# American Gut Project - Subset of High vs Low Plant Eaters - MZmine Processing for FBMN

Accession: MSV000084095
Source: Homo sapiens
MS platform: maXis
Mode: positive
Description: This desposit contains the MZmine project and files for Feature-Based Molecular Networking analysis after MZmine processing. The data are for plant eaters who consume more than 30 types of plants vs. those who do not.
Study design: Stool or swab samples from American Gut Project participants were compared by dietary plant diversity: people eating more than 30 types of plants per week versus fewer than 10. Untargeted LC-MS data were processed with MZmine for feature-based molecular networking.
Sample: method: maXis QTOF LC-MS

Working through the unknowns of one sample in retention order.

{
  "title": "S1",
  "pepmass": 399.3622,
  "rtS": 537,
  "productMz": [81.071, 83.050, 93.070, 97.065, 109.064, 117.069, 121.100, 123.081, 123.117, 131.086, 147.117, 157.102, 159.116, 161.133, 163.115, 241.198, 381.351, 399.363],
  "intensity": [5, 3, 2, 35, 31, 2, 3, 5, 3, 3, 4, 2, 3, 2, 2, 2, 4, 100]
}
Tentatively campest-4-en-3-one, CC(C)C(C)CCC(C)C1CCC2C3CCC4=CC(=O)CCC4(C)C3CCC12C (C28H46O, [M+H]+).
Assigned peaks: 399.363 C28H47O+ precursor | 381.351 C28H45+ (H2O lost) | 161.133 C12H17+ | 157.102 C12H13+ | 147.117 C11H15+ | 131.086 C10H11+ | 123.117 C9H15+ | 123.081 C8H11O+ | 117.069 C9H9+ | 109.064 C7H9O+ | 97.065 C6H9O+ | 93.070 C7H9+ | 83.050 C5H7O+ | 81.071 C6H9+
Possible structures for C28H46O [M+H]+ (probability): campest-4-en-3-one, CC(C)C(C)CCC(C)C1CCC2C3CCC4=CC(=O)CCC4(C)C3CCC12C 67% | CCC(C)CCCC(C)C1CCC2C3CCC4=CC(=O)CCC4(C)C3CCC12C 3% | other 30%

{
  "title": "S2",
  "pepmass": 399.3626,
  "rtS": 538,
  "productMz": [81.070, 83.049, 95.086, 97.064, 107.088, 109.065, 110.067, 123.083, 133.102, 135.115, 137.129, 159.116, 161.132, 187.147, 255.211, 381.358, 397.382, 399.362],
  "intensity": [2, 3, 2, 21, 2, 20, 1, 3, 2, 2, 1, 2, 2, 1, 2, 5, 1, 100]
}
Tentatively campest-4-en-3-one, CC(C)C(C)CCC(C)C1CCC2C3CCC4=CC(=O)CCC4(C)C3CCC12C (C28H46O, [M+H]+).
Assigned peaks: 399.362 C28H47O+ precursor | 255.211 C19H27+ | 161.132 C12H17+ | 159.116 C12H15+ | 133.102 C10H13+ | 109.065 C7H9O+ | 97.064 C6H9O+ | 95.086 C7H11+ | 83.049 C5H7O+ | 81.070 C6H9+
Possible structures for C28H46O [M+H]+ (probability): campest-4-en-3-one, CC(C)C(C)CCC(C)C1CCC2C3CCC4=CC(=O)CCC4(C)C3CCC12C 68% | CCC(C)CCCC(C)C1CCC2C3CCC4=CC(=O)CCC4(C)C3CCC12C 3% | other 29%

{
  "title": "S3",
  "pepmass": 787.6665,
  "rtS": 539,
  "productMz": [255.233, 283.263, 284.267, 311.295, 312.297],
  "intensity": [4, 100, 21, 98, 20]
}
[M+H]+ of C46H90O9; a weak lead is CCCCCCCCCCCCCCCCCC(=O)OCCOCCOCCOCCOCCOCCOC(=O)CCCCCCCCCCCCCCC or something close to it.
Assigned peaks: 311.295 C20H39O2+ | 283.263 C18H35O2+
Possible structures for C46H90O9 [M+H]+ (probability): CCCCCCCCCCCCCCCCCC(=O)OCCOCCOCCOCCOCCOCCOC(=O)CCCCCCCCCCCCCCC 65% | other 35%

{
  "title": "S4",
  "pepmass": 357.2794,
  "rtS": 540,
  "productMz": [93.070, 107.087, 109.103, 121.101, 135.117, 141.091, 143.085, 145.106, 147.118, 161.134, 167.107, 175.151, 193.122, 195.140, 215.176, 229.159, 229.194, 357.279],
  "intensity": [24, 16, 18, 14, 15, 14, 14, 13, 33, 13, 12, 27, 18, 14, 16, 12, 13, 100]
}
Composition C24H37O2+; not identified further. May be an in-source fragment.

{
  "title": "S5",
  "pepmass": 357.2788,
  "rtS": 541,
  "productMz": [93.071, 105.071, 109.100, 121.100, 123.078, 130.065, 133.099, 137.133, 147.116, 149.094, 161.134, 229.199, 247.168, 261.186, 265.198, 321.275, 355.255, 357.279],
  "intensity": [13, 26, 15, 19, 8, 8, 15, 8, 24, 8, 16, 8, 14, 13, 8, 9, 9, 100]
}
Composition C24H37O2+; not identified further. May be an in-source fragment.

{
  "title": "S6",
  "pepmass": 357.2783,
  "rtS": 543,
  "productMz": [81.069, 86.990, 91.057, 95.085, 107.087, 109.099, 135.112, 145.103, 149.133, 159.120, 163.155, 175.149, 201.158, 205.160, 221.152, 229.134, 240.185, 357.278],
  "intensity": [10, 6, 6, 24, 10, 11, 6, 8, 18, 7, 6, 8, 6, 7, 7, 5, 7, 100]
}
Tentative composition C24H37O2+.

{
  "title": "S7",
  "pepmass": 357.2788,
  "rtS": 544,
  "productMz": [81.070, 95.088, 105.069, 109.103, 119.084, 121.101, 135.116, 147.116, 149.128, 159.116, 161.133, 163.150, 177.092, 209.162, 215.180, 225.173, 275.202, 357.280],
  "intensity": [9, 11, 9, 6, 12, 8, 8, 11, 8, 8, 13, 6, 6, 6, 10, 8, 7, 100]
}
Composition C24H37O2+; not identified further.

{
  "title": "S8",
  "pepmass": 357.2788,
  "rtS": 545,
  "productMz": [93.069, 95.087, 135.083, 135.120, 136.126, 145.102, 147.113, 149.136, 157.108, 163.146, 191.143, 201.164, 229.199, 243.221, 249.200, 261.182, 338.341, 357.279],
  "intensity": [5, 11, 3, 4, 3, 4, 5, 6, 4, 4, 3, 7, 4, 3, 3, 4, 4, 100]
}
Composition C24H37O2+; not identified further.

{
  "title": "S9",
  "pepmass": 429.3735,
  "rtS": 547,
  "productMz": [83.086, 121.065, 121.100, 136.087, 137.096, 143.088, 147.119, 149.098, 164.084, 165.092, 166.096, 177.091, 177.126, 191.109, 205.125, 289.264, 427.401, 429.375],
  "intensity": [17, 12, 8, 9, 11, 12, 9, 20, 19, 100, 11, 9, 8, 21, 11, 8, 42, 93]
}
Composition C29H49O2+; not identified further.

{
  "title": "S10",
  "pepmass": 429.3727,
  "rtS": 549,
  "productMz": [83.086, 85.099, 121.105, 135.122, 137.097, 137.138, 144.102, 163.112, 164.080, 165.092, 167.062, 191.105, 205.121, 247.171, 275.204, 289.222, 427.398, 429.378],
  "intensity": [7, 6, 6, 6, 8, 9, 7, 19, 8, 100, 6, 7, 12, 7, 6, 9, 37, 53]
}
Fragments with one fitting formula: 163.112 C11H15O+, 144.102 C7H14NO2+, 83.086 C6H11+.

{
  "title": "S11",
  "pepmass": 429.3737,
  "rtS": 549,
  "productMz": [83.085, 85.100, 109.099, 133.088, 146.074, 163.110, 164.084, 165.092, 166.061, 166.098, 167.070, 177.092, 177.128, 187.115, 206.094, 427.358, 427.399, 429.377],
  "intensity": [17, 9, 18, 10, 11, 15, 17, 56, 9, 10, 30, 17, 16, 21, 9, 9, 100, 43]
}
Composition C29H49O2+; not identified further. This scan alone may not settle the call.

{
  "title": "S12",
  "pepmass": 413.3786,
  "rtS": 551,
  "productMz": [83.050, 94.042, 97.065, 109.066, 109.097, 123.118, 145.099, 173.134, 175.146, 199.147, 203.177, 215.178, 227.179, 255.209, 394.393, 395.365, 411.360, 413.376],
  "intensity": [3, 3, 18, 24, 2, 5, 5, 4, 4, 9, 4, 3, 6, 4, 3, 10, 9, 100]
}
Ion C29H49O+, likely [M+H]+ of C29H48O; structure open.

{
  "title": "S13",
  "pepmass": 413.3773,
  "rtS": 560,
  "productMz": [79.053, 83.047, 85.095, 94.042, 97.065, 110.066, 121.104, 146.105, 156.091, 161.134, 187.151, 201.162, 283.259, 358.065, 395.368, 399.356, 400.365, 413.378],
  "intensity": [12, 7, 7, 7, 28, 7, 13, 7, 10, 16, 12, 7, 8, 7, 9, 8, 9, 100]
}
Tentative composition C29H49O+.

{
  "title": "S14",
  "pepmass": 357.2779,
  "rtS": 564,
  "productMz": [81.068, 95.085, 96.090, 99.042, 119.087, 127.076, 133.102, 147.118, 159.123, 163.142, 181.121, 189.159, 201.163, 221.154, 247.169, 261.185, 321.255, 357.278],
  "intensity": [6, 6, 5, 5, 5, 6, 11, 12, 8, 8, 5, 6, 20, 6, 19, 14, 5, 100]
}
Tentative composition C24H37O2+.

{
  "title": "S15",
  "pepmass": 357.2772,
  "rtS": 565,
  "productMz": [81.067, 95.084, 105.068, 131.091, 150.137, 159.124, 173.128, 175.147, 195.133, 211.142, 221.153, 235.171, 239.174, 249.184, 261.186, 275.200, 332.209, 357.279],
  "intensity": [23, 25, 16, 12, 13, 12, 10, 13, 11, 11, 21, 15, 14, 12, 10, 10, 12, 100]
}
Unknown.

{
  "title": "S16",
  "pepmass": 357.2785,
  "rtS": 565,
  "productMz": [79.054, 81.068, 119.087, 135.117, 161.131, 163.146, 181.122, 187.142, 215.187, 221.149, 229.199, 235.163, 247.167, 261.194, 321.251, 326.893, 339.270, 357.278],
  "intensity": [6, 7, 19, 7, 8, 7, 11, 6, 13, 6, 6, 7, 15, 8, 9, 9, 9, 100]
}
Composition C24H37O2+; not identified further. This scan alone may not settle the call.

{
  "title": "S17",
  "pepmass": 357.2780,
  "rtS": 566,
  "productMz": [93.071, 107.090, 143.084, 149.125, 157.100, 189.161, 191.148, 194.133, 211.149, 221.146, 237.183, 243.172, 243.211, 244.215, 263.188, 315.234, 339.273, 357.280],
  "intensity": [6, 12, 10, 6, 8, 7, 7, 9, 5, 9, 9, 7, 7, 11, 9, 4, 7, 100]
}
Tentative composition C24H37O2+. This scan alone may not settle the call.

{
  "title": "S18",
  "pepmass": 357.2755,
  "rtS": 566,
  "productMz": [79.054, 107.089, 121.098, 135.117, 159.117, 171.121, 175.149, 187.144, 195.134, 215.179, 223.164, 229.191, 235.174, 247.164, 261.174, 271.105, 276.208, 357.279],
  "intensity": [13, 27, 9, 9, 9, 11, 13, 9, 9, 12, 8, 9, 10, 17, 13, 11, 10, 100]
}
Fragments with one fitting formula: 135.117 C10H15+, 79.054 C6H7+.

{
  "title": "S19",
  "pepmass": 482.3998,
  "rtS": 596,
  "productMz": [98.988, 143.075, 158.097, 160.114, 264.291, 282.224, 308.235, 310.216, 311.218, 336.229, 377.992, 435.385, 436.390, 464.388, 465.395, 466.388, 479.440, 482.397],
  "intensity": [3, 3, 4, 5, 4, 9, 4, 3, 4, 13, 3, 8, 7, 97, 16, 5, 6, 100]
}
Neutral losses: H2O to 464.388. Formula candidates: C32H52NO2+ 0.96. Top candidate: [M+H]+ of C32H51NO2. Under C32H52NO2+: fragment formulas: 464.388 C32H50NO+, 158.097 C11H12N+.

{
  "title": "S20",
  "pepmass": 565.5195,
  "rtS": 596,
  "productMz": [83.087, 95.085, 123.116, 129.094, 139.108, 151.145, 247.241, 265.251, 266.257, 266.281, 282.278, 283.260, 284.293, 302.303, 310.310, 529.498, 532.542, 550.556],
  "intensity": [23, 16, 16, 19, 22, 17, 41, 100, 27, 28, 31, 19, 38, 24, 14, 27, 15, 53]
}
Composition C36H69O4+; not identified further. Some main peaks are unassigned, so the spectrum may be mixed.

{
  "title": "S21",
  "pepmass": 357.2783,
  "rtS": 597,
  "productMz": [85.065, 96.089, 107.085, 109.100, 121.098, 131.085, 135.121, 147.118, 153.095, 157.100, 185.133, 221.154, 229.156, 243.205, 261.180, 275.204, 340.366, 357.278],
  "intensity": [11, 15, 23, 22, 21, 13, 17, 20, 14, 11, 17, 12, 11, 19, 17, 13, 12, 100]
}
Composition C24H37O2+; not identified further. This scan alone may not settle the call.

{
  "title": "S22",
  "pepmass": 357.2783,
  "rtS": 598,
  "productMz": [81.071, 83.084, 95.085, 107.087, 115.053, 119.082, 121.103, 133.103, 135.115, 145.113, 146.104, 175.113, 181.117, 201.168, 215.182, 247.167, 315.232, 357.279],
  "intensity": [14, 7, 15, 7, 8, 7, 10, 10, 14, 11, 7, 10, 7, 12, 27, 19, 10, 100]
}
Tentative composition C24H37O2+.

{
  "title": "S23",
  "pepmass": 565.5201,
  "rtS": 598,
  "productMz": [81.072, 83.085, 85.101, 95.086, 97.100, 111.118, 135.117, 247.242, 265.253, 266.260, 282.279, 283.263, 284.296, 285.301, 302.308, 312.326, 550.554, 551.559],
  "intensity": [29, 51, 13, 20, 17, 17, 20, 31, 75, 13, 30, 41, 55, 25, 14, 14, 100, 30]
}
Composition C36H69O4+; not identified further. This scan alone may not settle the call.

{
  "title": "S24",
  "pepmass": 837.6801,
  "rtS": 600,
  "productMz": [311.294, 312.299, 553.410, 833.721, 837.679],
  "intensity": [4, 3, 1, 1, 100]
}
Tentative composition C48H94NaO9+.

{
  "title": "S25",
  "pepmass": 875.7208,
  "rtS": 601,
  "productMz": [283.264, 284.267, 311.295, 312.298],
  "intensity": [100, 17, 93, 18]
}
[M+H]+ of C50H98O11; a weak lead is CCCCCCCCCCCCCCCCCC(=O)OCCOCCOCCOCCOCCOCCOCCOCCOC(=O)CCCCCCCCCCCCCCC or something close to it.
Assigned peaks: 311.295 C20H39O2+ | 283.264 C18H35O2+
Possible structures for C50H98O11 [M+H]+ (probability): CCCCCCCCCCCCCCCCCC(=O)OCCOCCOCCOCCOCCOCCOCCOCCOC(=O)CCCCCCCCCCCCCCC 40% | other 60%
